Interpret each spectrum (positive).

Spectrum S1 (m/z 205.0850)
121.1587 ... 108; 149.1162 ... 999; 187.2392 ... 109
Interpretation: Ion formula probably C12H13O3+. Some main peaks are unassigned, so the spectrum may be mixed. Observed at 32.6 min.

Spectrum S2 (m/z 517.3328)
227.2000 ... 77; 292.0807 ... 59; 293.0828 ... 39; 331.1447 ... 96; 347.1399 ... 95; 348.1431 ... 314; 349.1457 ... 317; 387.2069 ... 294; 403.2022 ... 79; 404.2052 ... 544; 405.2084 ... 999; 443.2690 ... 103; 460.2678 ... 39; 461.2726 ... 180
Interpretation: Ion formula probably C31H48O4P+. What was isolated is the M+2 isotope of that ion. Observed at 32.6 min.

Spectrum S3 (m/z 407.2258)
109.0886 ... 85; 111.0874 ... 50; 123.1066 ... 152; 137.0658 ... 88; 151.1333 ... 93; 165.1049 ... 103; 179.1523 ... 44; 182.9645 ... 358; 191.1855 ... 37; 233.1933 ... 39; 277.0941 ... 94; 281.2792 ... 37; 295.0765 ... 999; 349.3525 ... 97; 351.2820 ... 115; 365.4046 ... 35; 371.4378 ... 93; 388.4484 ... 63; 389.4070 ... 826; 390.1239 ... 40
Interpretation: Ion formula probably C20H39O4S2+. A better scan would help confirm this. Some main peaks are unassigned, so the spectrum may be mixed. Observed at 32.7 min.

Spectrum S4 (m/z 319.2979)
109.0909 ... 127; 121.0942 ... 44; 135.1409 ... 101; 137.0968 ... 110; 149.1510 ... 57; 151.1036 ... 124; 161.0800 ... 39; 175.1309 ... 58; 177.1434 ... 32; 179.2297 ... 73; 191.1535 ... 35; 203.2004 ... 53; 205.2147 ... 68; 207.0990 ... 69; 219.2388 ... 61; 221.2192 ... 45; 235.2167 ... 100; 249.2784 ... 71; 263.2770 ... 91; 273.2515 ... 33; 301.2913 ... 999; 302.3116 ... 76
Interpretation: Composition C22H39O+; not identified further. A better scan would help confirm this. Observed at 32.8 min.

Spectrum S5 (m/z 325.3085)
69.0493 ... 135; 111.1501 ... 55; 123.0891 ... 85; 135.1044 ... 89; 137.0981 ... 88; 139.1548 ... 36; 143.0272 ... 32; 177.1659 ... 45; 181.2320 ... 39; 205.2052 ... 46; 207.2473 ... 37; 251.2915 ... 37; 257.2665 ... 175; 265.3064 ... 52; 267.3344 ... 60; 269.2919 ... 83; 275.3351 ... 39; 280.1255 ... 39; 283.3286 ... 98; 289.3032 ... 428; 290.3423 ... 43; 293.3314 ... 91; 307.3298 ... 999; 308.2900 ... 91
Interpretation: Composition C21H41O2+; not identified further. A better scan would help confirm this. Observed at 32.8 min.

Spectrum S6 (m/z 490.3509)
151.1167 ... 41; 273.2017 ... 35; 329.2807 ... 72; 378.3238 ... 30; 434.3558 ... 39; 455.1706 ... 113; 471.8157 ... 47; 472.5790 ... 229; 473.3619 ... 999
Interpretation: Ion formula probably C29H48NO5+. A better scan would help confirm this. Some main peaks are unassigned, so the spectrum may be mixed. Observed at 33.0 min.

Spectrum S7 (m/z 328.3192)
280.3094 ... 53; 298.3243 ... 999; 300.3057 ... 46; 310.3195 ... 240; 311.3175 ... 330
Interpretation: Ion formula probably C20H42NO2+. Observed at 33.0 min.

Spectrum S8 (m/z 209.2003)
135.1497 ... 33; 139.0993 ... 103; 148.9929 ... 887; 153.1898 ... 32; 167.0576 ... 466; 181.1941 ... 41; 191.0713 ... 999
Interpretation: Composition C13H25N2+; not identified further. A better scan would help confirm this. Some main peaks are unassigned, so the spectrum may be mixed. Observed at 33.0 min.

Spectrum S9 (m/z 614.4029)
91.0536 ... 999 "C7H7+"; 95.0486 ... 43 "C6H7O+"; 95.0845 ... 46 "C7H11+"; 105.0329 ... 145 "C7H5O+"; 109.1012 ... 45 "C8H13+"; 111.0437 ... 154 "C6H7O2+"; 129.0543 ... 307 "C6H9O3+"; 133.0845 ... 35; 140.1071 ... 39; 140.1429 ... 79; 201.0913 ... 34; 239.2357 ... 94 "C16H31O+"; 251.0922 ... 36; 270.3146 ... 210 "C18H40N+"; 286.3080 ... 81; 363.2719 ... 38; 385.2932 ... 137 "C22H41O5+"; 431.2990 ... 55 "C23H43O7+"; 475.3975 ... 316; 502.3643 ... 70; 502.4233 ... 49; 543.4227 ... 133
Interpretation: Ion formula probably C36H56NO7+. A better scan would help confirm this. Confidence 0.80. Observed at 33.0 min.

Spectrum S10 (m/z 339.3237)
109.1050 ... 54; 123.1449 ... 53; 125.0884 ... 33; 137.1591 ... 51; 139.1393 ... 35; 149.1825 ... 48; 151.1622 ... 46; 199.2027 ... 36; 219.2308 ... 47; 227.2111 ... 44; 247.3036 ... 38; 255.0536 ... 48; 265.3110 ... 60; 283.1397 ... 113; 303.3406 ... 239; 307.3391 ... 33; 309.3088 ... 41; 321.3136 ... 999 "C22H41O+ loss of H2O"; 322.3351 ... 60
Interpretation: Probably FA 22:1, C22H42O2, as [M+H]+. Confidence 0.81. Observed at 33.2 min.

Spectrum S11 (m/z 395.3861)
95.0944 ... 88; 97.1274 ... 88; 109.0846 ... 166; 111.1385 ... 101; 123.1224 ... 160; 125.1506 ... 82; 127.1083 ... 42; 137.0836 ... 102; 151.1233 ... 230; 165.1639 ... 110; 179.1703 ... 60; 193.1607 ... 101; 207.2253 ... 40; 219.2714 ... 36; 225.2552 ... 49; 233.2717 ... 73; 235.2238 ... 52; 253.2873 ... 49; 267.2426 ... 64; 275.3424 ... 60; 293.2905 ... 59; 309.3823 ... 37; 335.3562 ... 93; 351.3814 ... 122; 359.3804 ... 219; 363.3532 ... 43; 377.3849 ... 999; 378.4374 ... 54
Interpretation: Composition C26H51O2+; not identified further. A better scan would help confirm this. Some main peaks are unassigned, so the spectrum may be mixed. Observed at 33.2 min.

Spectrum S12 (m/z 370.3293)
93.0692 ... 53 "C7H9+"; 95.0850 ... 734 "C7H11+"; 97.1007 ... 626 "C7H13+"; 99.0797 ... 65 "C6H11O+"; 102.0910 ... 60 "C5H12NO+"; 106.0859 ... 43 "C4H12NO2+"; 107.0854 ... 49 "C8H11+"; 109.1008 ... 549 "C8H13+"; 111.1164 ... 324 "C8H15+"; 113.0959 ... 79 "C7H13O+"; 116.0708 ... 52 "C5H10NO2+"; 123.1164 ... 351 "C9H15+"; 127.1114 ... 61 "C8H15O+"; 135.1163 ... 46 "C10H15+"; 137.1322 ... 134 "C10H17+"; 141.1272 ... 52 "C9H17O+"; 149.0593 ... 174; 150.0628 ... 126; 151.1480 ... 72 "C11H19+"; 165.1632 ... 63 "C12H21+"; 280.2995 ... 45 "C19H38N+ loss of C3H6O3"; 305.3212 ... 60; 310.3098 ... 53 "C20H40NO+ loss of C2H4O2"; 324.3261 ... 101 "C21H42NO+ loss of CH2O2"; 328.3207 ... 437 "C20H42NO2+ loss of C2H2O"; 334.3094 ... 93 "C22H40NO+ loss of 2 H2O"; 340.3566 ... 366; 352.3565 ... 999
Interpretation: Likely formula C22H43NO3 ([M+H]+, ion C22H44NO3+). Confidence 0.81. Observed at 33.2 min.

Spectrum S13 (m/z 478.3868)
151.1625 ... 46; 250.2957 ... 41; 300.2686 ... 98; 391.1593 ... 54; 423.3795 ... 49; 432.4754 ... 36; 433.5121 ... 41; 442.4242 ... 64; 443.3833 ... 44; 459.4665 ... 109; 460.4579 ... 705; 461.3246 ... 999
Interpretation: Ion formula probably C29H52NO4+. Some main peaks are unassigned, so the spectrum may be mixed. Observed at 33.3 min.

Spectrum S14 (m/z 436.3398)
95.0852 ... 570 "C7H11+"; 97.1006 ... 533 "C7H13+"; 111.0795 ... 233 "C7H11O+"; 111.1168 ... 524 "C8H15+"; 121.0681 ... 235; 123.0806 ... 353 "C8H11O+"; 123.1164 ... 849 "C9H15+"; 125.1318 ... 247 "C9H17+"; 137.0968 ... 283; 139.1110 ... 371 "C9H15O+"; 149.0234 ... 999 "C8H5O3+"; 163.1468 ... 277 "C12H19+"; 164.1719 ... 256; 199.7914 ... 217; 231.9768 ... 231; 278.9194 ... 228; 279.8062 ... 202; 343.0037 ... 347; 366.3663 ... 279; 378.3669 ... 527; 390.1530 ... 294; 390.3703 ... 314; 398.3100 ... 261; 418.4048 ... 771
Interpretation: Ion formula probably C26H46NO4+. Confidence 0.86. Observed at 33.3 min.

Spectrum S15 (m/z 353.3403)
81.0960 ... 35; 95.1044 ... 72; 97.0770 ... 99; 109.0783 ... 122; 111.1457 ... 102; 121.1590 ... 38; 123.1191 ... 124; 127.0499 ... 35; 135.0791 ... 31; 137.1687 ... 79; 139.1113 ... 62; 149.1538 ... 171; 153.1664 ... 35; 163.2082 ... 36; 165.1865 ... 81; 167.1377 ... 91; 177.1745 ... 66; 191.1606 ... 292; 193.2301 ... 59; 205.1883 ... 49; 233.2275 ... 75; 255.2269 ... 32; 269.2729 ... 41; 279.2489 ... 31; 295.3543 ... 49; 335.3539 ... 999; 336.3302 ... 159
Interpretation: Composition C23H45O2+; not identified further. A better scan would help confirm this. Some main peaks are unassigned, so the spectrum may be mixed. Observed at 33.4 min.

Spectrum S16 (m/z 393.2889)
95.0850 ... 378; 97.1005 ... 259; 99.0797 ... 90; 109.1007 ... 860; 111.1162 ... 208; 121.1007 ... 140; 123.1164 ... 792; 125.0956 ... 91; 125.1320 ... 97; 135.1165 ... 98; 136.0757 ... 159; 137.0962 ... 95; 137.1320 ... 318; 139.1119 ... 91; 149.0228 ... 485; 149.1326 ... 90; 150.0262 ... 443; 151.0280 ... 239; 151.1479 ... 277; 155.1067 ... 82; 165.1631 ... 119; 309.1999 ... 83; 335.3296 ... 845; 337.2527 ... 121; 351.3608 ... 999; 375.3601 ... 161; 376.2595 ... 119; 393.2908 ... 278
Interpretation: Fragments with one fitting formula: 165.1631 C12H21+, 155.1067 C9H15O2+, 151.1479 C11H19+, 149.1326 C11H17+, 139.1119 C9H15O+, 137.1320 C10H17+, 137.0962 C9H13O+, 136.0757 C8H10NO+, 135.1165 C10H15+, 125.1320 C9H17+, 125.0956 C8H13O+, 123.1164 C9H15+, 121.1007 C9H13+, 111.1162 C8H15+, 109.1007 C8H13+, 97.1005 C7H13+, 95.0850 C7H11+. Possible markers: 136.0757 (tyrosine immonium). Observed at 33.4 min.

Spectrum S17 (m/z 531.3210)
213.0304 ... 40 "C9H10O4P+"; 269.0930 ... 37; 292.2011 ... 68; 307.1082 ... 51 "C16H20O4P+"; 363.1639 ... 276; 419.1967 ... 999 "C23H32O5P+"; 475.2588 ... 319 "C27H40O5P+ loss of C4H8"
Interpretation: Ion formula probably C31H48O5P+. Confidence 0.62. Observed at 33.4 min.

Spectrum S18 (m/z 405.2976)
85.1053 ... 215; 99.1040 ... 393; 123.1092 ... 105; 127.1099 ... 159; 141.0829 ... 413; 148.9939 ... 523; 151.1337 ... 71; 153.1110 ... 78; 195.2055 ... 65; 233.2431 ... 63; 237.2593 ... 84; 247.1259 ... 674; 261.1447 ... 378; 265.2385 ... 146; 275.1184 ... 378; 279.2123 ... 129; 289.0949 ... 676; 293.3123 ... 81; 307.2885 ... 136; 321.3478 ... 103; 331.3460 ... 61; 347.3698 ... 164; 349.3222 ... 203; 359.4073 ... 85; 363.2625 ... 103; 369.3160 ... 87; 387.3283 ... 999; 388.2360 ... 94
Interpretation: Composition C25H41O4+; not identified further. A better scan would help confirm this. Some main peaks are unassigned, so the spectrum may be mixed. Observed at 33.6 min.

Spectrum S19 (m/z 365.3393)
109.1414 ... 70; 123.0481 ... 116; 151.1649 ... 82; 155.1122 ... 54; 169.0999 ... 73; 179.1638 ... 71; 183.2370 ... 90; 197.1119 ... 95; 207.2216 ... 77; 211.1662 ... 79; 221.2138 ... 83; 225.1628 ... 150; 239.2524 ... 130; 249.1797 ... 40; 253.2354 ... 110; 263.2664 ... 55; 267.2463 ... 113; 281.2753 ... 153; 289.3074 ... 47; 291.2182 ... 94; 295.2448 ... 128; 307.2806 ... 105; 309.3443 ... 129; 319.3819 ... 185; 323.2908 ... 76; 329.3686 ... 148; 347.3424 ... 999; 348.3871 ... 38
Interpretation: Composition C24H45O2+; not identified further. A better scan would help confirm this. Some main peaks are unassigned, so the spectrum may be mixed. Observed at 33.6 min.

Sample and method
Sample origin: Homo sapiens
Mass spectrometer: LTQ Orbitrap Velos
Preparation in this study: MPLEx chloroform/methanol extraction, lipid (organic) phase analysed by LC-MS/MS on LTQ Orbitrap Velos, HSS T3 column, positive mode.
Run details: time: 24 h; treatment: icMERS-CoV infection; material: primary human microvascular endothelial cells; method: lipidomics, positive mode, HSS T3 column, LTQ Orbitrap Velos; extract: MPLEx chloroform phase (lipids)
Data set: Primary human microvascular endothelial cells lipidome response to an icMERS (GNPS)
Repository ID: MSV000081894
